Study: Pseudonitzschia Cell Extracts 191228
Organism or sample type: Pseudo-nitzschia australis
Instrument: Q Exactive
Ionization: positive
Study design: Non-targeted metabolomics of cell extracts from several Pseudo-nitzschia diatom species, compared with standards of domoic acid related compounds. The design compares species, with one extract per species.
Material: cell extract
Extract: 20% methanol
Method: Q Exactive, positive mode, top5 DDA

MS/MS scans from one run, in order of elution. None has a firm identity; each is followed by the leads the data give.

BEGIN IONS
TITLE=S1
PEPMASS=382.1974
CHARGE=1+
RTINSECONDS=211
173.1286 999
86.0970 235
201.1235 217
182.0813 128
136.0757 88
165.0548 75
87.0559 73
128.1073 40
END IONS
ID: Ion C18H28N3O6+, likely [M+H]+ of C18H27N3O6; structure open. Class: Polypeptides. Confidence 0.98.
Possible structures for C18H27N3O6 [M+H]+ (probability): 0.30 Ser-Leu-Tyr, CC(C)CC(NC(=O)C(N)CO)C(=O)NC(Cc1ccc(O)cc1)C(=O)O; 0.12 Ser-Ile-Tyr, CCC(C)C(NC(=O)C(N)CO)C(=O)NC(Cc1ccc(O)cc1)C(=O)O; 0.58 not listed
Peak assignments: m/z 86.0970 C5H12N+; m/z 87.0559 C3H7N2O+; m/z 128.1073 C7H14NO+; m/z 136.0757 C8H10NO+; m/z 165.0548 C9H9O3+; m/z 173.1286 C8H17N2O2+; m/z 182.0813 C9H12NO3+; m/z 201.1235 C9H17N2O3+

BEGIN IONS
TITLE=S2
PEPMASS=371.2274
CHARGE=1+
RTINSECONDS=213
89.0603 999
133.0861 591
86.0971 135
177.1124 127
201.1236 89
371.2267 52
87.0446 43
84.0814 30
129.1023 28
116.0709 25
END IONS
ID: Fragments with one fitting formula: 133.0861 C6H13O3+, 89.0603 C4H9O2+, 86.0971 C5H12N+. Often a marker: 133.0861 (polyethylene glycol unit), 89.0603 (polyethylene glycol unit); isomers are possible.

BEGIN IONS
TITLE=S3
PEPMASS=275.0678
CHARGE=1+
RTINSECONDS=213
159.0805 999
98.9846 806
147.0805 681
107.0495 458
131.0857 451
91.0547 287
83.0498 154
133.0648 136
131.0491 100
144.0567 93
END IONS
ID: Candidate ion formulas, none certain: C11H16O6P+ (80% of fragment height); C16H12NaO3+ (91% of fragment height). The first would be C11H15O6P as [M+H]+. If C11H16O6P+: main product ions: 147.0805 C10H11O+, 133.0648 C9H9O+, 131.0857 C10H11+, 131.0491 C9H7O+, 107.0495 C7H7O+, 98.9846 H4O4P+, 91.0547 C7H7+, 83.0498 C5H7O+.

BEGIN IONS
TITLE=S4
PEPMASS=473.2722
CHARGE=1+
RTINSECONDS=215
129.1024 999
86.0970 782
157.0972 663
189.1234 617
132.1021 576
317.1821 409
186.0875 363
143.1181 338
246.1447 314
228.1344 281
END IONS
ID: Tentative composition C20H37N6O7+. Confidence 0.85.
Peak assignments: m/z 86.0970 C5H12N+; m/z 129.1024 C6H13N2O+; m/z 132.1021 C6H14NO2+; m/z 143.1181 C7H15N2O+; m/z 157.0972 C7H13N2O2+; m/z 186.0875 C7H12N3O3+; m/z 189.1234 C8H17N2O3+; m/z 228.1344 C10H18N3O3+; m/z 246.1447 C10H20N3O4+; m/z 317.1821 C13H25N4O5+

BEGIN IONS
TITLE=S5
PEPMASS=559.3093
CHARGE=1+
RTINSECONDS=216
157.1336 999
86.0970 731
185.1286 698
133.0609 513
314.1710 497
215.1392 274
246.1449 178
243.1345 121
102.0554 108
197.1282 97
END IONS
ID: Tentative composition C24H43N6O9+. Confidence 0.60.
Peak assignments: m/z 86.0970 C5H12N+; m/z 102.0554 C4H8NO2+; m/z 133.0609 C4H9N2O3+; m/z 157.1336 C8H17N2O+; m/z 185.1286 C9H17N2O2+; m/z 197.1282 C10H17N2O2+; m/z 215.1392 C10H19N2O3+; m/z 243.1345 C11H19N2O4+; m/z 246.1449 C10H20N3O4+; m/z 314.1710 C14H24N3O5+

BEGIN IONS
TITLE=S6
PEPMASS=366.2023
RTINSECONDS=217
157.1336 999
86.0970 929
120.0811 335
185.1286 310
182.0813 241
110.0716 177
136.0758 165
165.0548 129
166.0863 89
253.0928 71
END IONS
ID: Tentatively Ala-Ile-Tyr, CCC(C)C(NC(=O)C(C)N)C(=O)NC(Cc1ccc(O)cc1)C(=O)O or a related isomer (C18H27N3O5, [M+H]+). Class: Polypeptides. Confidence 0.52.
Possible structures for C18H27N3O5 [M+H]+ (probability): 0.17 Ile-Ala-Tyr, CCC(C)C(N)C(=O)NC(C)C(=O)NC(Cc1ccc(O)cc1)C(=O)O; 0.10 Ala-Ile-Tyr, CCC(C)C(NC(=O)C(C)N)C(=O)NC(Cc1ccc(O)cc1)C(=O)O; 0.06 Leu-Ala-Tyr, CC(C)CC(N)C(=O)NC(C)C(=O)NC(Cc1ccc(O)cc1)C(=O)O; 0.67 not listed
Peak assignments: m/z 86.0970 C5H12N+; m/z 110.0716 C5H8N3+; m/z 120.0811 C8H10N+; m/z 136.0758 C8H10NO+; m/z 157.1336 C8H17N2O+; m/z 165.0548 C9H9O3+; m/z 166.0863 C9H12NO2+; m/z 182.0813 C9H12NO3+; m/z 185.1286 C9H17N2O2+

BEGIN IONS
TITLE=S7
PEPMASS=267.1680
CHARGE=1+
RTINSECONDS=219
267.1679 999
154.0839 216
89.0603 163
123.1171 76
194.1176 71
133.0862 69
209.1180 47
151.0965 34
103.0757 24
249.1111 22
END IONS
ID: Tentative composition C12H24N2NaO3+. The call may need more than this one scan. Confidence 0.68.
Possible structures for C12H24N2O3 [M+Na]+ (probability): 0.06 Leucylleucine, CC(C)CC(N)C(=O)NC(CC(C)C)C(=O)O; 0.04 H-Ile-Leu-OH, CCC(C)C(N)C(=O)NC(CC(C)C)C(=O)O; 0.03 Isoleucylisoleucine, CCC(C)C(N)C(=O)NC(C(=O)O)C(C)CC; 0.87 not listed
Peak assignments: m/z 103.0757 C5H11O2+; m/z 123.1171 C9H15+; m/z 154.0839 C6H13NNaO2+; m/z 194.1176 C11H16NO2+ (loss of CH8NNaO); m/z 267.1679 precursor

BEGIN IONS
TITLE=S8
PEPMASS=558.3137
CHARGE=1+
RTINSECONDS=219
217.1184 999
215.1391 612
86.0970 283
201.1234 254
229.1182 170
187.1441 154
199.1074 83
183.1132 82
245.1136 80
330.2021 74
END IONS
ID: Ion C25H44N5O9+, likely [M+H]+ of C25H43N5O9; structure open. Class: Polypeptides. Confidence 0.80.
Peak assignments: m/z 86.0970 C5H12N+; m/z 183.1132 C9H15N2O2+; m/z 187.1441 C9H19N2O2+; m/z 199.1074 C9H15N2O3+; m/z 201.1234 C9H17N2O3+; m/z 215.1391 C10H19N2O3+; m/z 217.1184 C9H17N2O4+; m/z 229.1182 C10H17N2O4+; m/z 245.1136 C10H17N2O5+; m/z 330.2021 C15H28N3O5+
